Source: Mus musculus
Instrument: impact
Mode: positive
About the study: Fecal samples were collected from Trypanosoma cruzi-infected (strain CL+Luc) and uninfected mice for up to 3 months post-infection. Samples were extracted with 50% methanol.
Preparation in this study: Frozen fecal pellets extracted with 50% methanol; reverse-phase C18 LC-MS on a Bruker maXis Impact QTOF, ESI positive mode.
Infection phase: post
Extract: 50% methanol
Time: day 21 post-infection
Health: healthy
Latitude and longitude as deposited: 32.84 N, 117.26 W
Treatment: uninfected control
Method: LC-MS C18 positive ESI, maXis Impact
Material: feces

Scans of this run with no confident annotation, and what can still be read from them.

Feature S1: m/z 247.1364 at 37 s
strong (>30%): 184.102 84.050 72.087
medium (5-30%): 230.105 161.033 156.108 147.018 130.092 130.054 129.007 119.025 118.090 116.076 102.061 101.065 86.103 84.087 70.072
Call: Ion formula probably C15H19O3+. This spectrum alone may not be enough to confirm it. Much of the strong signal is not assigned to this ion.

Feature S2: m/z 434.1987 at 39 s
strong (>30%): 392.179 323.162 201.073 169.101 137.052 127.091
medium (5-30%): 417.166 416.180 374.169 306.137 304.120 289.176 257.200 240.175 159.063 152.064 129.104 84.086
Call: Fragments with one fitting formula: 129.104 C6H13N2O+. No formula scored well. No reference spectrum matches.

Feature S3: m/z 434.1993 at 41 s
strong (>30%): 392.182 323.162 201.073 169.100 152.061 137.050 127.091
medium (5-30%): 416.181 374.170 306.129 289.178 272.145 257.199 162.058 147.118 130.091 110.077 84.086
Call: Losses from the precursor: C6H10O5 to 272.145. Fragments with one fitting formula: 147.118 C11H15+. No formula scored well. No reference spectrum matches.

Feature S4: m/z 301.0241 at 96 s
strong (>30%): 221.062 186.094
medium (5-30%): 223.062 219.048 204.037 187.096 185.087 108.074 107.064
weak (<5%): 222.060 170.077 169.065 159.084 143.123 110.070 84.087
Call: Candidate ion formulas, none certain: C12H14ClN2OS2+ 0.40. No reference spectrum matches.

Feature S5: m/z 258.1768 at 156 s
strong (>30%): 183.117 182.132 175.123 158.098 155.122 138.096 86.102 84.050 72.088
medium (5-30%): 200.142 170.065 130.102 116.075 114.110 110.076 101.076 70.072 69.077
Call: No formula scored well. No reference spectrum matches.

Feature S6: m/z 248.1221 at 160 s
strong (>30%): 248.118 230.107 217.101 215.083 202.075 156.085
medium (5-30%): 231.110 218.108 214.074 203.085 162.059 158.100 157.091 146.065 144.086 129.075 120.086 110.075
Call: Reads as metal adduct ion. Estimated probability 0.51.

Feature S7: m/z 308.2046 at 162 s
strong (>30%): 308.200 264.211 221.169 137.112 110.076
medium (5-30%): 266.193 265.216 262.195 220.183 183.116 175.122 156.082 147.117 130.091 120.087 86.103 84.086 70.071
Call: Losses from the precursor: C2H2O to 266.193. Fragments with one fitting formula: 156.082 C11H10N+. No formula scored well. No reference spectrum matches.

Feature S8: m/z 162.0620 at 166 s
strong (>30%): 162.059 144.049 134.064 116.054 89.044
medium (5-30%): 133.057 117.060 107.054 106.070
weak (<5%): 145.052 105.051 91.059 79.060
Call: Likely formula C6H11NO2S ([M+H]+, ion C6H12NO2S+). Estimated probability 0.83.
Peak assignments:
  162.059 C6H12NO2S+ precursor
  144.049 C6H10NOS+ loss of H2O
  134.064 C5H12NOS+ loss of CO
  116.054 C5H10NS+ loss of CH2O2
  107.054 C4H11OS+ loss of C2HNO
  106.070 C4H12NS+ loss of C2O2

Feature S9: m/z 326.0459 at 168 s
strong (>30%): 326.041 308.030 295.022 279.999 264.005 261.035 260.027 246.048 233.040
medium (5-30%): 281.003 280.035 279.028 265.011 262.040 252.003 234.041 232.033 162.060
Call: Reads as metal adduct ion. Estimated probability 0.56.

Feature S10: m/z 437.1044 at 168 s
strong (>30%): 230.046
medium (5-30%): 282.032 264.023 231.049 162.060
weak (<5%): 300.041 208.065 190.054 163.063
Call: Candidate ion formulas, none certain: C19H21N2O8S+ 0.09. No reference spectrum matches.

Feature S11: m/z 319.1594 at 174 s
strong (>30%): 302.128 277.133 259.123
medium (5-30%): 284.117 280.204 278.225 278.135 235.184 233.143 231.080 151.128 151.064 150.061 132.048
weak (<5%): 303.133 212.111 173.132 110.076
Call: Reads as metal adduct ion. Estimated probability 0.55.

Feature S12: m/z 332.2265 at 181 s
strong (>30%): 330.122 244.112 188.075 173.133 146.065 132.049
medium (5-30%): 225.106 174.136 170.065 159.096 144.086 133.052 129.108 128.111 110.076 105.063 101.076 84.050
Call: Candidate ion formulas, none certain: C17H34NO3S+ 0.51. Top candidate: [M+H]+ of C17H33NO3S. If C17H34NO3S+: fragment formulas: 188.075 C8H14NO2S+, 173.133 C13H17+, 170.065 C8H12NOS+, 146.065 C6H12NOS+, 144.086 C7H14NS+, 132.049 C5H10NOS+. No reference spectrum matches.

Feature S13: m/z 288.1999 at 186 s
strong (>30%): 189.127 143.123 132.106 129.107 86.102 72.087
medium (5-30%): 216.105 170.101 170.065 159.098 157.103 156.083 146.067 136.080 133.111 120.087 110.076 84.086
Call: Fragments with one fitting formula: 157.103 C12H13+. No formula scored well. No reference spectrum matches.

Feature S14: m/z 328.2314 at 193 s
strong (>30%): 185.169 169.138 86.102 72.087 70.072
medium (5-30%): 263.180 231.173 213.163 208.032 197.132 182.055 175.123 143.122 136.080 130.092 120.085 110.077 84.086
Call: No formula scored well. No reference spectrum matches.

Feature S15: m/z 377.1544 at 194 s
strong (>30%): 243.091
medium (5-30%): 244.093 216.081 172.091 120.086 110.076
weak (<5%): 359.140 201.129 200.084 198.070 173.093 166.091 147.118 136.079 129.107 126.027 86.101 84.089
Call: Candidate ion formulas, none certain: C19H25N2O4S+ 0.34. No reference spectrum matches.

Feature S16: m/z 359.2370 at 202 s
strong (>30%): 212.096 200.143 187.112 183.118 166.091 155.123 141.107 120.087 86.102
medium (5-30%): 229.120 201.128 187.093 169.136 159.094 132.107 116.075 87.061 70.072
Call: Fragments with one fitting formula: 169.136 C9H17N2O+. No formula scored well. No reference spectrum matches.

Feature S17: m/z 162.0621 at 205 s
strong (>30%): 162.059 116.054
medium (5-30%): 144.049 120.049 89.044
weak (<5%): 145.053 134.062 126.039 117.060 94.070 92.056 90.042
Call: Likely formula C6H11NO2S ([M+H]+, ion C6H12NO2S+). Estimated probability 0.85.
Peak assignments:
  162.059 C6H12NO2S+ precursor
  144.049 C6H10NOS+ loss of H2O
  120.049 C4H10NOS+ loss of C2H2O
  116.054 C5H10NS+ loss of CH2O2

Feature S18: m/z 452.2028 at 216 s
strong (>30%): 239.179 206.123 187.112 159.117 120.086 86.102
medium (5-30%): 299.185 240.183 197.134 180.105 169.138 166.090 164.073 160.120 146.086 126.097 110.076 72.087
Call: Candidate ion formulas, none certain: C25H30N3O3S+ 0.18. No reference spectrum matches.

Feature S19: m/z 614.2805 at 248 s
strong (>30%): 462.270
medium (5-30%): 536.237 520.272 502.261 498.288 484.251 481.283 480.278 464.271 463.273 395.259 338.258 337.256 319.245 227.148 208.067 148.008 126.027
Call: Losses from the precursor: C6H6 to 536.237. Candidate ion formulas, none certain: C33H44NO8S+ 0.09. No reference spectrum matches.

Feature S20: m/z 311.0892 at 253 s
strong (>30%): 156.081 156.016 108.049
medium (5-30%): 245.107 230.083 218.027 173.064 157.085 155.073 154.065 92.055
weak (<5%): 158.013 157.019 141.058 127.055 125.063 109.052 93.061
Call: Candidate ion formulas, none certain: C14H19N2O2S2+ 0.30. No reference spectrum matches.

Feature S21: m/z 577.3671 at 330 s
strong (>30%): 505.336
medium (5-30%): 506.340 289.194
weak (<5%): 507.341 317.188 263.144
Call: Candidate ion formulas, none certain: C33H54O6P+ 0.32. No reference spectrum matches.

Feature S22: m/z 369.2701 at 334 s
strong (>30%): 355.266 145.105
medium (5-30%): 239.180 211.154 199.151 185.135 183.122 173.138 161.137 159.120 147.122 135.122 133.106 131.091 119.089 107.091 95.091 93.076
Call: Candidate ion formulas, none certain: C19H37N4OS+ 0.12. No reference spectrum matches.

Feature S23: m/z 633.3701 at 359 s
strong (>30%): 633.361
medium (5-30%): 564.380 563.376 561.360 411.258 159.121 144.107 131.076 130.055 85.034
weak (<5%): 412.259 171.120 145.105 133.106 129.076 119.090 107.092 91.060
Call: No formula scored well. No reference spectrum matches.

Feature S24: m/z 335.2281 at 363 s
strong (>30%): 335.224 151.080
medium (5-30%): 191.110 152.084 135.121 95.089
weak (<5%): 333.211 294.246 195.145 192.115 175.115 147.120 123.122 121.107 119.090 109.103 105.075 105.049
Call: Candidate ion formulas, none certain: C17H35O4S+ 0.37. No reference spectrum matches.

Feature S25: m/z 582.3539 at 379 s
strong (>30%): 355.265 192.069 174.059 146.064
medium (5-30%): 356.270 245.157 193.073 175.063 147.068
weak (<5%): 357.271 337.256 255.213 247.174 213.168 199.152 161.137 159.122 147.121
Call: Ion formula probably C30H50N3O6S+. What was isolated is the M+2 isotope of that ion. Estimated probability 0.61.
